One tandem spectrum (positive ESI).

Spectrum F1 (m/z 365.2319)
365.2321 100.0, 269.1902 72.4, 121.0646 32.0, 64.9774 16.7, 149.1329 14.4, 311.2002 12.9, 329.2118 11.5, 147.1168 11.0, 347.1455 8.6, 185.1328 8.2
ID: C21H33O5+; most likely C21H32O5 as [M+H]+. No structure assigned. Estimated probability 0.82.
Peak formulas, by exact mass: 121.0646 = C8H9O+; 147.1168 = C11H15+; 149.1329 = C11H17+; 185.1328 = C14H17+; 269.1902 = C19H25O+ (C2H8O4 lost); 311.2002 = C21H27O2+ (3 H2O lost); 329.2118 = C21H29O3+ (2 H2O lost); 365.2321 = precursor
Structure candidates for C21H32O5 [M+H]+, most likely first: 0.29 20alpha-Dihydrocortisol, CC12CCC(=O)C=C1CCC1C2C(O)CC2(C)C1CCC2(O)C(O)CO; 0.08 CC12C=CC(=O)CC1CCC1C2C(O)CC2(C)C1CCC2(O)C(O)CO; 0.06 COC(=O)C1(C)CCC(O)C2(C)C1CC(O)C13CC(=O)C(C)(CCC12)C3; 0.57 none of these
